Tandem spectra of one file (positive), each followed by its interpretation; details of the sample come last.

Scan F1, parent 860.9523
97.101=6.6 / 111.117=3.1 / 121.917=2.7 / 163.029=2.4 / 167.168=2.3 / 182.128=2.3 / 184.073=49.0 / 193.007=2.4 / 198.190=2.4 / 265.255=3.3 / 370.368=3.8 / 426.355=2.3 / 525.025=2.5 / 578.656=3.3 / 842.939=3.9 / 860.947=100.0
Small ions: 111.117 C8H15+, 97.101 C7H13+. No confident formula. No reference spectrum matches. Retention 4447 s.

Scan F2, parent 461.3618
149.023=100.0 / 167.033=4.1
Likely formula C29H48O4 ([M+H]+, ion C29H49O4+). Likely class: Benzene and substituted derivatives. (p = 0.88). Retention 4452 s.
Peak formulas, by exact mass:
- m/z 149.023 C8H5O3+
Possible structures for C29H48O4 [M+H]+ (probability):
- 1-O-decyl 2-O-undecyl benzene-1,2-dicarboxylate, CCCCCCCCCCCOC(=O)c1ccccc1C(=O)OCCCCCCCCCC: 16%
- 2-henicosoxycarbonylbenzoic acid, CCCCCCCCCCCCCCCCCCCCCOC(=O)c1ccccc1C(=O)O: 10%
- 2-O-heptan-2-yl 1-O-tetradecyl benzene-1,2-dicarboxylate, CCCCCCCCCCCCCCOC(=O)c1ccccc1C(=O)OC(C)CCCCC: 3%
- none of these: 71%

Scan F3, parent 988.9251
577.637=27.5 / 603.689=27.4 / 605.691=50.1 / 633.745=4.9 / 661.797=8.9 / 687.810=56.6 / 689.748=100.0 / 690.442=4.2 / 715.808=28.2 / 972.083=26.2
Best ion formula, uncertain: C63H122NO6+. A better scan would help confirm this. Retention 4429 s.

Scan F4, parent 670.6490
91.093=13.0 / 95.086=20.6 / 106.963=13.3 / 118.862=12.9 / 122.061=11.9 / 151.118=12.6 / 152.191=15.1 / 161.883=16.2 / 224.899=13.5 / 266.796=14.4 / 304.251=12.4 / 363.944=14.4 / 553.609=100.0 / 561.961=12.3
Small ions: 122.061 C7H8NO+, 95.086 C7H11+. No confident formula. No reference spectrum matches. Retention 4460 s.

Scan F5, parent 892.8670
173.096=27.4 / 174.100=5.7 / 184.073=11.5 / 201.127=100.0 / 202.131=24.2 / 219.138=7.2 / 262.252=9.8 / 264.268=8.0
Best ion formula, uncertain: C57H114NO5+. Retention 4427 s.
Peak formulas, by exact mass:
- m/z 173.096 C12H13O+
- m/z 184.073 C9H12O4+•
- m/z 201.127 C14H17O+
- m/z 219.138 C14H19O2+
- m/z 262.252 C18H32N+
- m/z 264.268 C18H34N+

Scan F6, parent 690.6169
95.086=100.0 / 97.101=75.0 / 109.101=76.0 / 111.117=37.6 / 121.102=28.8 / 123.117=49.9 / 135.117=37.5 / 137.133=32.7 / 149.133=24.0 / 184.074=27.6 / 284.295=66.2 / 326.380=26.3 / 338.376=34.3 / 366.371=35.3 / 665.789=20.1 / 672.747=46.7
Ranked ion formulas (unconfirmed): C47H80NO2+, score 0.80. If right, neutral C47H76O2, [M+NH4]+. If C47H80NO2+: assigned ions: 366.371 C24H48NO+, 338.376 C23H48N+, 326.380 C22H48N+, 284.295 C18H38NO+, 149.133 C11H17+, 137.133 C10H17+, 135.117 C10H15+, 123.117 C9H15+, 121.102 C9H13+, 111.117 C8H15+, 109.101 C8H13+, 97.101 C7H13+, 95.086 C7H11+. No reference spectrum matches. Retention 4440 s.

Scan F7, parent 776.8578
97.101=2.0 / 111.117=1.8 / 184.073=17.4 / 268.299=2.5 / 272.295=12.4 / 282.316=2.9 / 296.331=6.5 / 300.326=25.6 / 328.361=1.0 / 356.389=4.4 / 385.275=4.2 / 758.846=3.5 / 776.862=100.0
Precursor loses H2O to 758.846. Small ions: 111.117 C8H15+, 97.101 C7H13+. No confident formula. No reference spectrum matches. Retention 4438 s.

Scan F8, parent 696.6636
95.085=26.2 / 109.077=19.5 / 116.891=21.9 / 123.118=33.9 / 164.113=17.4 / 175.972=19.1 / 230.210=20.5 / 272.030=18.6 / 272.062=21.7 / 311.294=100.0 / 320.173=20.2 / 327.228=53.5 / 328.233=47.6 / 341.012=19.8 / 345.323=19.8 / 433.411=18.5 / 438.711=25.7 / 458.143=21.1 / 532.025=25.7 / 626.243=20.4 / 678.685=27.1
Best ion formula, uncertain: C47H86NO2+. Retention 4447 s.

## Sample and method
Organism: Mus musculus; MERS coronavirus
MS platform: LTQ Orbitrap Velos
Preparation in this study: MPLEx chloroform/methanol extraction of lung homogenate; lipid (organic) phase analysed by LC-MS/MS on an LTQ Orbitrap Velos, positive mode, HSS T3 column.
Material: lung
Dose: 5x10^6 pfu
Method: lipidomics LC-MS/MS positive mode, LTQ Orbitrap Velos, HSS T3
Strain: C57BL/6J-hDPP4
Time: day 7
Treatment: icMERS-CoV MA1 infection, 5x10^6 pfu
Project: Mouse lung lipidome response to an icMERS coronavirus MM001
